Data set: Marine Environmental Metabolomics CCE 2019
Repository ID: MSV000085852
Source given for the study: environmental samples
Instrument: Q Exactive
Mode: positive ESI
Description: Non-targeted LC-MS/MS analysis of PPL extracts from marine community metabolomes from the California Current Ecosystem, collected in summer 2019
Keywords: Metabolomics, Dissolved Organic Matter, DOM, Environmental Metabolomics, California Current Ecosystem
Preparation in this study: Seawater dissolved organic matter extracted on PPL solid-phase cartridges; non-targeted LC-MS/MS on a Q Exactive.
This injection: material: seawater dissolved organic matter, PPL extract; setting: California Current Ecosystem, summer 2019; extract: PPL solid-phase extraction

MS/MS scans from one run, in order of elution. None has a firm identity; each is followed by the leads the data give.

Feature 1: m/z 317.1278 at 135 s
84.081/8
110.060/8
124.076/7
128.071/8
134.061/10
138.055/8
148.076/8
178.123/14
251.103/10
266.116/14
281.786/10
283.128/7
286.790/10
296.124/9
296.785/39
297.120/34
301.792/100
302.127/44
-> By mass alone: 138.055 C7H8NO2+, 128.071 C6H10NO2+, 124.076 C7H10NO+, 110.060 C6H8NO+, 84.081 C5H10N+. No formula scored well. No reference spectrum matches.

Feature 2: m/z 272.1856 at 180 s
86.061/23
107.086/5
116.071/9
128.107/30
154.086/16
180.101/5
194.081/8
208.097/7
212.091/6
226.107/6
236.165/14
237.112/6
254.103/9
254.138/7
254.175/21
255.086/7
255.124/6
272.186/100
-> Ion formula probably C14H26NO4+.
Annotated peaks: m/z 86.061 C4H8NO+ (C10H18O3 lost) | m/z 107.086 C8H11+ (C6H15NO4 lost) | m/z 116.071 C5H10NO2+ (C9H16O2 lost) | m/z 128.107 C7H14NO+ (C7H12O3 lost) | m/z 154.086 C8H12NO2+ (C6H14O2 lost) | m/z 236.165 C14H22NO2+ (2 H2O lost) | m/z 254.175 C14H24NO3+ (H2O lost) | m/z 272.186 C14H26NO4+ precursor

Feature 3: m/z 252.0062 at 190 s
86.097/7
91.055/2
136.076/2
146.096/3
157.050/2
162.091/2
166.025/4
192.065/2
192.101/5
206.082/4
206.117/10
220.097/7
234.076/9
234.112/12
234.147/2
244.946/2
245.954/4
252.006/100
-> By mass alone: 166.025 C6H4N3O3+. No formula scored well. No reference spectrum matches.

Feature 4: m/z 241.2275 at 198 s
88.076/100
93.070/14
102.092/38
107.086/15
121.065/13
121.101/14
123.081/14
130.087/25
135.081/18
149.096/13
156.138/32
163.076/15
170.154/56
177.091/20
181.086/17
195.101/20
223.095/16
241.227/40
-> Ion formula probably C14H29N2O+. This spectrum alone may not be enough to confirm it.
Annotated peaks: m/z 88.076 C4H10NO+ (C10H19N lost) | m/z 93.070 C7H9+ (C7H20N2O lost) | m/z 102.092 C5H12NO+ (C9H17N lost) | m/z 107.086 C8H11+ (C6H18N2O lost) | m/z 121.065 C8H9O+ (C6H20N2 lost) | m/z 121.101 C9H13+ (C5H16N2O lost) | m/z 123.081 C8H11O+ (C6H18N2 lost) | m/z 156.138 C9H18NO+ (C5H11N lost) | m/z 170.154 C10H20NO+ (C4H9N lost) | m/z 241.227 C14H29N2O+ precursor

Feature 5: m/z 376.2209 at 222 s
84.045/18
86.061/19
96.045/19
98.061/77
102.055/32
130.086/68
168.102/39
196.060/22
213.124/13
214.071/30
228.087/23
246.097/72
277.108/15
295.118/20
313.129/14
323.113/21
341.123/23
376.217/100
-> By mass alone: 130.086 C6H12NO2+, 102.055 C4H8NO2+, 98.061 C5H8NO+, 96.045 C5H6NO+, 86.061 C4H8NO+, 84.045 C4H6NO+. Possible markers: 84.045 (glutamate or glutamine fragment). No formula scored well. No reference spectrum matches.

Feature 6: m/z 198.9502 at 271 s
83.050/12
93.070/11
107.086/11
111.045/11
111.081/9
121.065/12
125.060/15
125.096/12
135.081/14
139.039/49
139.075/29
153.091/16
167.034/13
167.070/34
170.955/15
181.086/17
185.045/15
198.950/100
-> Losses from the precursor: CO to 170.955. No formula scored well. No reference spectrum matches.

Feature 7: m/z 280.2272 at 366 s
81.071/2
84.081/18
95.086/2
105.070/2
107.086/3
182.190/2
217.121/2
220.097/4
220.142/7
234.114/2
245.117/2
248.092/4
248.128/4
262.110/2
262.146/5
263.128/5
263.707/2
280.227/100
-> Ion formula probably C17H30NO2+.

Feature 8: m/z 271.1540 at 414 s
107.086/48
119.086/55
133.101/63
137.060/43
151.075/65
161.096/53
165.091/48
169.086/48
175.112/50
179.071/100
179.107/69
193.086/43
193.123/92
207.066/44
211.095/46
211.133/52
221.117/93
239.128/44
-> Likely formula C14H22O5 ([M+H]+, ion C14H23O5+).
Annotated peaks: m/z 107.086 C8H11+ (C6H12O5 lost) | m/z 119.086 C9H11+ (C5H12O5 lost) | m/z 137.060 C8H9O2+ (C6H14O3 lost) | m/z 151.075 C9H11O2+ (C5H12O3 lost) | m/z 161.096 C11H13O+ (C3H10O4 lost) | m/z 165.091 C10H13O2+ (C4H10O3 lost) | m/z 169.086 C9H13O3+ (C5H10O2 lost) | m/z 175.112 C12H15O+ (C2H8O4 lost) | m/z 179.107 C11H15O2+ (C3H8O3 lost) | m/z 193.086 C11H13O3+ (C3H10O2 lost) | m/z 193.123 C12H17O2+ (C2H6O3 lost) | m/z 211.133 C12H19O3+ (C2H4O2 lost) | m/z 221.117 C13H17O3+ (CH6O2 lost) | m/z 239.128 C13H19O4+ (CH4O lost)

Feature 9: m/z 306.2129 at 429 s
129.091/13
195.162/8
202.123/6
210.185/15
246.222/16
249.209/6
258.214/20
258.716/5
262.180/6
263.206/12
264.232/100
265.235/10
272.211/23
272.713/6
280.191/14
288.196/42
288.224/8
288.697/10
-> No formula scored well. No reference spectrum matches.

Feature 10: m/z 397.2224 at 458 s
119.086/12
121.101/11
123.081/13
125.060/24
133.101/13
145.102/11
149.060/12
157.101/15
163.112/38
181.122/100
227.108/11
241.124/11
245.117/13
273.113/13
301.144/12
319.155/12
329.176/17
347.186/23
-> Ion formula probably C21H33O7+.
Annotated peaks: m/z 119.086 C9H11+ | m/z 121.101 C9H13+ | m/z 123.081 C8H11O+ | m/z 125.060 C7H9O2+ | m/z 149.060 C9H9O2+ | m/z 157.101 C12H13+ | m/z 163.112 C11H15O+ | m/z 181.122 C11H17O2+ | m/z 301.144 C18H21O4+ (C3H12O3 lost) | m/z 319.155 C18H23O5+ (C3H10O2 lost) | m/z 329.176 C20H25O4+ (CH8O3 lost) | m/z 347.186 C20H27O5+ (CH6O2 lost)

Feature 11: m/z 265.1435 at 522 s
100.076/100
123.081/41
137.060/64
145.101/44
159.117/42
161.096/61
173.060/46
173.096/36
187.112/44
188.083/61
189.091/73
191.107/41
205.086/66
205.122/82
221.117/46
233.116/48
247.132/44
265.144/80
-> Composition C15H21O4+; not identified further.
Annotated peaks: m/z 123.081 C8H11O+ (C7H10O3 lost) | m/z 137.060 C8H9O2+ (C7H12O2 lost) | m/z 159.117 C12H15+ (C3H6O4 lost) | m/z 161.096 C11H13O+ (C4H8O3 lost) | m/z 173.096 C12H13O+ (C3H8O3 lost) | m/z 187.112 C13H15O+ (C2H6O3 lost) | m/z 188.083 C12H12O2+• | m/z 189.091 C12H13O2+ (C3H8O2 lost) | m/z 191.107 C12H15O2+ (C3H6O2 lost) | m/z 205.086 C12H13O3+ (C3H8O lost) | m/z 205.122 C13H17O2+ (C2H4O2 lost) | m/z 221.117 C13H17O3+ (C2H4O lost) | m/z 265.144 C15H21O4+ precursor

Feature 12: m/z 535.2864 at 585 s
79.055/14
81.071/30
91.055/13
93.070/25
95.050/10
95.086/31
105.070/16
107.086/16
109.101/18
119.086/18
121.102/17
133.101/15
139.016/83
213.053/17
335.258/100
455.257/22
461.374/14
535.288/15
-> By mass alone: 121.102 C9H13+, 119.086 C9H11+, 109.101 C8H13+, 107.086 C8H11+, 105.070 C8H9+, 95.086 C7H11+, 95.050 C6H7O+, 93.070 C7H9+, 91.055 C7H7+, 81.071 C6H9+, 79.055 C6H7+. No formula scored well. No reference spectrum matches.

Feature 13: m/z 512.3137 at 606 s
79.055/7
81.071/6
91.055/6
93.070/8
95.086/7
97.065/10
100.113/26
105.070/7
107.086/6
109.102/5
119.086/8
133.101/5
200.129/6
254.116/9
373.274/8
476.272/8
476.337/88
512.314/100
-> By mass alone: 119.086 C9H11+, 109.102 C8H13+, 107.086 C8H11+, 105.070 C8H9+, 100.113 C6H14N+, 97.065 C6H9O+, 95.086 C7H11+, 93.070 C7H9+, 91.055 C7H7+, 81.071 C6H9+. No formula scored well. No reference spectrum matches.

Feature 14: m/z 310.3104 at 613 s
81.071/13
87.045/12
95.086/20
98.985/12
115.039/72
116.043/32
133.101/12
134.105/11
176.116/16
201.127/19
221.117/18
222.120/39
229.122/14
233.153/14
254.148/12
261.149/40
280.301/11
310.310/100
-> Ion formula probably C20H40NO+. Some main peaks are unassigned, so the spectrum may be mixed.

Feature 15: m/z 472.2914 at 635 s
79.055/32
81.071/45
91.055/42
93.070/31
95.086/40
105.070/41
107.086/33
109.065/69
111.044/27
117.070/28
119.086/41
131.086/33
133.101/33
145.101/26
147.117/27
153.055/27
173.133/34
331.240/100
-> Ion formula probably C24H42NO8+. Another ion of the same compound would help confirm this.
Annotated peaks: m/z 79.055 C6H7+ | m/z 81.071 C6H9+ | m/z 91.055 C7H7+ | m/z 93.070 C7H9+ | m/z 95.086 C7H11+ | m/z 105.070 C8H9+ | m/z 107.086 C8H11+ | m/z 109.065 C7H9O+ | m/z 111.044 C6H7O2+ | m/z 117.070 C9H9+ | m/z 119.086 C9H11+ | m/z 131.086 C10H11+ | m/z 147.117 C11H15+ | m/z 153.055 C8H9O3+ | m/z 173.133 C13H17+
